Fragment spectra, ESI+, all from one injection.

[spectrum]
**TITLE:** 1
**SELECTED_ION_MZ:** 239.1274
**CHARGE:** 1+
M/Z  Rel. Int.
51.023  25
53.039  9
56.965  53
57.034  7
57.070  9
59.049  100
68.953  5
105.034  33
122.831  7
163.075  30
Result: Likely formula C13H18O4 ([M+H]+, ion C13H19O4+). Eluted at 548 s.

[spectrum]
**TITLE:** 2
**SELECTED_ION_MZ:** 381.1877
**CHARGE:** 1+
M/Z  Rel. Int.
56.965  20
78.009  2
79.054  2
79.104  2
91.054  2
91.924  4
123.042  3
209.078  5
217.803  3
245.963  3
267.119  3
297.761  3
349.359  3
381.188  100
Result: Fragments with one fitting formula: 91.054 C7H7+, 79.054 C6H7+. Eluted at 437 s.

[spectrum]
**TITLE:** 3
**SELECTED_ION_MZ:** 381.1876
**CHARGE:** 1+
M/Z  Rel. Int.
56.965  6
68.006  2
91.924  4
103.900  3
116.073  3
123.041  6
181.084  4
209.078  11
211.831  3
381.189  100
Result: Assigned ions: 209.078 C9H14NaO4+, 181.084 C8H14NaO3+, 123.041 C5H8NaO2+. Tentative composition C18H30NaO7+. Eluted at 461 s.

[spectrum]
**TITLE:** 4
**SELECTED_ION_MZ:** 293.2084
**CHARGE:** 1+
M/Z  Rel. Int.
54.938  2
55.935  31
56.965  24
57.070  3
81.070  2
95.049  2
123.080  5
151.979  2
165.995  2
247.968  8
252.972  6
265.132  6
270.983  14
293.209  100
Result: Fragments with one fitting formula: 81.070 C6H9+, 57.070 C4H9+. Eluted at 671 s.

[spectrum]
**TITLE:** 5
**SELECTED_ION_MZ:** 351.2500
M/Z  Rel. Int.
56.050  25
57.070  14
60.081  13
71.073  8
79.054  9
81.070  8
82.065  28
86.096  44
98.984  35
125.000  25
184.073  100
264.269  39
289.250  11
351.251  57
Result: Fragments with one fitting formula: 86.096 C5H12N+, 82.065 C5H8N+, 60.081 C3H10N+, 57.070 C4H9+, 56.050 C3H6N+. Eluted at 702 s.

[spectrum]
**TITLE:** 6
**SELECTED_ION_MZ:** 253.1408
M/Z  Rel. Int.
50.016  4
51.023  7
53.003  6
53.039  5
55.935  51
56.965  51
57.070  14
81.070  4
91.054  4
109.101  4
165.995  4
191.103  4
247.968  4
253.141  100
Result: Fragments with one fitting formula: 109.101 C8H13+, 81.070 C6H9+, 57.070 C4H9+, 53.039 C4H5+, 51.023 C4H3+. Eluted at 340 s.

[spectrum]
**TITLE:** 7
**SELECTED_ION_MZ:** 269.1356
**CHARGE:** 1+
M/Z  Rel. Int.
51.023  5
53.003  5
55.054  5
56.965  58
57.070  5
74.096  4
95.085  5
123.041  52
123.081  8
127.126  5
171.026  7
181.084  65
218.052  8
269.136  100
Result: Tentative composition C12H22NaO5+. Eluted at 351 s.

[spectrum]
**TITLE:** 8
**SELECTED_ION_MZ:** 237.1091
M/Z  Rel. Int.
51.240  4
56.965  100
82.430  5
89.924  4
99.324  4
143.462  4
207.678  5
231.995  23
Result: Tentative composition C8H17N2O6+. Another ion of the same compound would help confirm this. Much of the strong signal is not assigned to this ion. Eluted at 497 s.

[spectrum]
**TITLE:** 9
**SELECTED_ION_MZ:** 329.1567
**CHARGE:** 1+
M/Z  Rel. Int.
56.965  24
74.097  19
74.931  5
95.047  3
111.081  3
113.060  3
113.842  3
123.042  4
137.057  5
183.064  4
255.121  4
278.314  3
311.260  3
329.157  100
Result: Fragments with one fitting formula: 113.060 C6H9O2+, 111.081 C7H11O+, 74.097 C4H12N+. Eluted at 408 s.

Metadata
Organism or sample type: Homo sapiens
Mass spectrometer: Q Exactive
Study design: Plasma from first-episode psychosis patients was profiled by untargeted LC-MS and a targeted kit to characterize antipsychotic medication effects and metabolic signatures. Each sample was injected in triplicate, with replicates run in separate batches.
Material: plasma
Clinical group: first episode psychosis
Title: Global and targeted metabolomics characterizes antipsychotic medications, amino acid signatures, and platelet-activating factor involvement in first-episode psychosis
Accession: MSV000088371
